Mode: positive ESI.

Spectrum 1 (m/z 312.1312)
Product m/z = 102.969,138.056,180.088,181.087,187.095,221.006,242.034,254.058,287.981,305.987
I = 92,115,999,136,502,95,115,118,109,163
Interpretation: Neutral losses: C5H8O4 to 180.088. RT = 2.1 min

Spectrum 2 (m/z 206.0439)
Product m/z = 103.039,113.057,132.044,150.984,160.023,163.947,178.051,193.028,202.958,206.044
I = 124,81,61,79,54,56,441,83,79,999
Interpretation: Ion C10H8NO4+, likely [M+H]+ of C10H7NO4; structure open. RT = 2.1 min

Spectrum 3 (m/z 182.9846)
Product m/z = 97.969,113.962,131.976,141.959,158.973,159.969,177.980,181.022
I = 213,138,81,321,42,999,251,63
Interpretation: Reads as inorganic or metal-containing ion. RT = 2.2 min

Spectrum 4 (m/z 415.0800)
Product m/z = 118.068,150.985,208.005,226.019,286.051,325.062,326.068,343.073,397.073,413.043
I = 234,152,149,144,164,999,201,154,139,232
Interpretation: Candidate ion formulas, none certain: C16H19N2O9S+ (score 0.56, explains 87%). If right, neutral C16H18N2O9S, [M+H]+. Assuming C16H19N2O9S+: fragments: 397.073 C16H17N2O8S+, 286.051 C15H12NO3S+, 118.068 C5H12NS+. RT = 2.5 min

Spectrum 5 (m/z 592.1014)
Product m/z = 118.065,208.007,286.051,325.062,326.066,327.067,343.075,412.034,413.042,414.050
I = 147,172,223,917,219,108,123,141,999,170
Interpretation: Candidate ion formulas, none certain: C22H26NO16S+ (score 0.11, explains 97%). RT = 2.5 min

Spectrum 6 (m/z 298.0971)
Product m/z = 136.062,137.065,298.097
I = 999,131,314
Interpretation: Tentatively 5'-methylthioadenosine, CSCC1OC(n2cnc3c(N)ncnc32)C(O)C1O (C11H15N5O3S, [M+H]+). This scan alone may not settle the call. RT = 2.6 min.
Possible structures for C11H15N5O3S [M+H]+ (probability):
- 5'-methylthioadenosine, CSCC1OC(n2cnc3c(N)ncnc32)C(O)C1O (68%)
- not listed (32%)
Peaks:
- 136.062: C5H6N5+ (loss of C6H10O3S)
- 298.097: C11H16N5O3S+ precursor

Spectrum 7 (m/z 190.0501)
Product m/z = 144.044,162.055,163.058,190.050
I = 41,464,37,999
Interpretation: Tentatively Kynurenic acid, O=C(O)c1cc(=O)c2ccccc2[nH]1 (C10H7NO3, [M+H]+). Likely class: Quinolines and derivatives. RT = 2.7 min.
Possible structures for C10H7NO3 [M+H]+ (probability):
- Kynurenic acid, O=C(O)c1cc(=O)c2ccccc2[nH]1 (69%)
- 8-hydroxy-2-quinolinecarboxylic acid, O=C(O)c1ccc2cccc(O)c2n1 (5%)
- not listed (26%)
Peaks:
- 144.044: C9H6NO+ (loss of CH2O2)
- 162.055: C9H8NO2+ (loss of CO)
- 190.050: C10H8NO3+ precursor

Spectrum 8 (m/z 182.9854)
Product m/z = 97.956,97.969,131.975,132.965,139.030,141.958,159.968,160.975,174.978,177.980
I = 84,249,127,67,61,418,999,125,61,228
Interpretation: Reads as inorganic or metal-containing ion. RT = 2.7 min

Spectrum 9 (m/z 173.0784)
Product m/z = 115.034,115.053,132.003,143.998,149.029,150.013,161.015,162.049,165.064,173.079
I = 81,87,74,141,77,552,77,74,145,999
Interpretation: Ion formula probably C6H14NaO4+. Another ion of the same compound would help confirm this. RT = 2.7 min

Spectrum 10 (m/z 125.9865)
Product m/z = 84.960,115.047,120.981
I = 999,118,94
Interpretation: Reads as calcium adduct ion (CaC3H4NO2+). This scan alone may not settle the call. RT = 2.9 min

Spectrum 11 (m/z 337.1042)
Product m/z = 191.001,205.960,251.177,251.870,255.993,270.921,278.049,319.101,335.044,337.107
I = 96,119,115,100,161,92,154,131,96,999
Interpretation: Ion formula probably C18H18NaO5+. Another ion of the same compound would help confirm this. RT = 3.0 min

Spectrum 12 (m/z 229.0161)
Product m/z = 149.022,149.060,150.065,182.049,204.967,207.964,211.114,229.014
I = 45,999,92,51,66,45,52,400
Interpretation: Ion formula probably C9H9O5S+. Another ion of the same compound would help confirm this. RT = 3.0 min.
Peaks:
- 149.022: C8H5O3+ (loss of CH4O2S)
- 149.060: C9H9O2+ (loss of SO3)
- 229.014: C9H9O5S+ precursor

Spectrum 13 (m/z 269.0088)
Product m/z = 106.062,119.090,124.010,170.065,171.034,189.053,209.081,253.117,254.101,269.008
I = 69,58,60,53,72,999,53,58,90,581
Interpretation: Ion formula probably C9H10NaO6S+. This scan alone may not settle the call. RT = 3.0 min.
Peaks:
- 189.053: C9H10NaO3+ (loss of SO3)
- 269.008: C9H10NaO6S+ precursor

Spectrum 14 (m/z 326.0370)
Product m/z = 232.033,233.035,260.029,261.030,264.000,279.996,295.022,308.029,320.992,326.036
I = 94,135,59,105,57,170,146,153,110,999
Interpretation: [M+H]+ of C11H11N5O3S2, probably Urothion, CSc1c(C(O)CO)sc2nc3nc(N)[nH]c(=O)c3nc12. Likely class: Pteridines and derivatives. RT = 3.1 min.
Possible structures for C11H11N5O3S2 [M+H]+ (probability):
- Urothion, CSc1c(C(O)CO)sc2nc3nc(N)[nH]c(=O)c3nc12 (72%)
- not listed (28%)
Peaks:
- 264.000: C9H6N5OS2+ (piece *c1sc2nc3nc(N)[nH]c(=O)c3nc2c1SC)
- 279.996: C9H6N5O2S2+ (loss of C2H6O)
- 308.029: C11H10N5O2S2+ (loss of H2O)
- 326.036: C11H12N5O3S2+ precursor

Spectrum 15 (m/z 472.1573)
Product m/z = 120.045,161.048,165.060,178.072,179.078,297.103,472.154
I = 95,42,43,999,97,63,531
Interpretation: Tentatively 10-Formyldihydrofolate, Nc1nc2c(c(=O)[nH]1)N=C(CN(C=O)c1ccc(C(=O)NC(CCC(=O)O)C(=O)O)cc1)CN2 (C20H21N7O7, [M+H]+). Likely class: Carboxylic acids and derivatives. RT = 3.1 min.
Possible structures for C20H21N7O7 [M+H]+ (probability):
- 10-Formyldihydrofolate, Nc1nc2c(c(=O)[nH]1)N=C(CN(C=O)c1ccc(C(=O)NC(CCC(=O)O)C(=O)O)cc1)CN2 (54%)
- Nc1nc2c(c(=O)[nH]1)N=C(CNc1ccc(C(=O)NC(CCC(=O)OC=O)C(=O)O)cc1)CN2 (5%)
- not listed (41%)
Peaks:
- 120.045: C7H6NO+
- 472.154: C20H22N7O7+ precursor

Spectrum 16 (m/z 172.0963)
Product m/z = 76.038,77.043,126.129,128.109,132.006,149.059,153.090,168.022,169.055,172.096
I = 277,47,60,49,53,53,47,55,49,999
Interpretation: Ion formula probably C8H14NO3+. RT = 3.2 min

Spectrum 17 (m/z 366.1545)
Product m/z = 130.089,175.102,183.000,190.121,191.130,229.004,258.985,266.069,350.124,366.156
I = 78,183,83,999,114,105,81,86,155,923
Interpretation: Ion formula probably C18H24NO7+. RT = 3.3 min.
Peaks:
- 350.124: C17H20NO7+ (loss of CH4)
- 366.156: C18H24NO7+ precursor

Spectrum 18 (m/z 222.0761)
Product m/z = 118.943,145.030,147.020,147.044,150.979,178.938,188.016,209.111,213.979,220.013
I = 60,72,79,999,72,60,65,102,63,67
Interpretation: Ion formula probably C11H12NO4+. RT = 3.3 min.
Peaks:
- 147.044: C9H7O2+ (loss of C2H5NO2)

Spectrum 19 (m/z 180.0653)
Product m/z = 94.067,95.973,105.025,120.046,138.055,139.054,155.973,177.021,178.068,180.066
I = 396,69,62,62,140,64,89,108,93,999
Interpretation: Composition C9H10NO3+; not identified further. RT = 3.3 min

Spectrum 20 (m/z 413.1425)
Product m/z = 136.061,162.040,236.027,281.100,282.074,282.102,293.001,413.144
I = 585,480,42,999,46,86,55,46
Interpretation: Likely N6-Threonylcarbamoyladenosine, CC(O)C(NC(=O)Nc1ncnc2c1ncn2C1OC(CO)C(O)C1O)C(=O)O or a close isomer (C15H20N6O8, [M+H]+). Likely class: Purine nucleosides. RT = 3.3 min.
Possible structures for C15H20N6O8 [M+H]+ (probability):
- N6-Threonylcarbamoyladenosine, CC(O)C(NC(=O)Nc1ncnc2c1ncn2C1OC(CO)C(O)C1O)C(=O)O (42%)
- not listed (58%)
Peaks:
- 281.100: C10H13N6O4+ (loss of C5H8O4)
- 413.144: C15H21N6O8+ precursor

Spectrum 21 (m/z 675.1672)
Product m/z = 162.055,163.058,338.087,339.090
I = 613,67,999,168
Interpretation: Ion formula probably C30H31N2O16+. RT = 3.3 min.
Peaks:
- 162.055: C9H8NO2+
- 338.087: C15H16NO8+

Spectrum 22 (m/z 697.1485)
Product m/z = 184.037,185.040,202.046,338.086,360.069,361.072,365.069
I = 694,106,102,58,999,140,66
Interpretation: Ion formula probably C30H30N2NaO16+. Likely class: Organooxygen compounds. RT = 3.3 min.
Peaks:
- 184.037: C9H7NNaO2+
- 202.046: C9H9NNaO3+

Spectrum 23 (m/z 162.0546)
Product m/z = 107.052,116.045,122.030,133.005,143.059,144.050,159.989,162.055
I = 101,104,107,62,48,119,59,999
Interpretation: Ion formula probably C9H8NO2+. This scan alone may not settle the call. RT = 3.4 min

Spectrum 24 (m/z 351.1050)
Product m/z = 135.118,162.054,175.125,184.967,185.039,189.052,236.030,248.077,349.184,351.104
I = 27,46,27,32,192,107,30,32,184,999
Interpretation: Ion C15H20NaO8+, likely [M+Na]+ of C15H20O8; structure open. RT = 3.4 min

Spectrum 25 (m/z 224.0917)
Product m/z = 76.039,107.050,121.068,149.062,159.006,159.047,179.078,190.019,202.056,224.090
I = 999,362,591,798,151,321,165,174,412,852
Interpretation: Ion C11H14NO4+, likely [M+H]+ of C11H13NO4; structure open. Some main peaks are unassigned, so the spectrum may be mixed. RT = 3.4 min

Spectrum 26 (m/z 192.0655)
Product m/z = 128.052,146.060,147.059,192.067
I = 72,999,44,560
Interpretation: Neutral losses: CH2O2 to 146.060. Candidate ion formulas, none certain: C10H10NO3+ (score 0.97, explains 34%). If right, neutral C10H9NO3, [M+H]+. RT = 3.4 min

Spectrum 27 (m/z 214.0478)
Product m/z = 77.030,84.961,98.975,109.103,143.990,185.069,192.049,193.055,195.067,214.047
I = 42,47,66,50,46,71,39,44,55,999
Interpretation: Composition C10H9NNaO3+; not identified further. Another ion of the same compound would help confirm this. RT = 3.5 min

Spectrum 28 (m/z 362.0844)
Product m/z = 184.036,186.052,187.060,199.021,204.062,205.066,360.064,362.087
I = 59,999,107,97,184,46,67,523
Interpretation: Ion C15H17NNaO8+, likely [M+Na]+ of C15H17NO8; structure open. Likely class: Organooxygen compounds. RT = 3.5 min.
Possible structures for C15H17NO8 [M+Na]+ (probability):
- 6-Hydroxy-5-methoxyindole glucuronide, COc1cc2cc[nH]c2cc1OC1OC(C(=O)O)C(O)C(O)C1O (7%)
- 5-Hydroxy-6-methoxyindole glucuronide, COc1cc2[nH]ccc2cc1OC1OC(C(=O)O)C(O)C(O)C1O (3%)
- not listed (90%)
Peaks:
- 184.036: C9H7NNaO2+ (loss of C6H10O6)
- 186.052: C9H9NNaO2+ (loss of C6H8O6)
- 187.060: C8H11O5+ (loss of C7H6NNaO3)
- 199.021: C6H8NaO6+ (loss of C9H9NO2)
- 204.062: C9H11NNaO3+ (loss of C6H6O5)
- 362.087: C15H17NNaO8+ precursor

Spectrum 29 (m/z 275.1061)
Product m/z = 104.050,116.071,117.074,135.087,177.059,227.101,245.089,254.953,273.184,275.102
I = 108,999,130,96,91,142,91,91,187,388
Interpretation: Neutral losses: CH4S to 227.101. RT = 3.5 min

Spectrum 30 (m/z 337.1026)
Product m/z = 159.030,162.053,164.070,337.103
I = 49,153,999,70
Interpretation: Ion formula probably C18H18NaO5+. Another ion of the same compound would help confirm this. Some main peaks are unassigned, so the spectrum may be mixed. RT = 3.5 min

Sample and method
Species: Mus musculus
Mass spectrometer: Bruker impact HD (Q-TOF)
Study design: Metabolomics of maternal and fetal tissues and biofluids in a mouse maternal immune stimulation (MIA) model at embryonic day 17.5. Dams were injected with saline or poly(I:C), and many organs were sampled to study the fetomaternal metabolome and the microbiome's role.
Preparation in this study: Tissue and biofluid extracts analysed by LC-MS/MS on a Bruker impact HD Q-TOF.
Run details: material: urine; time: embryonic day 17.5; treatment: poly(I:C) (maternal immune stimulation)
Project: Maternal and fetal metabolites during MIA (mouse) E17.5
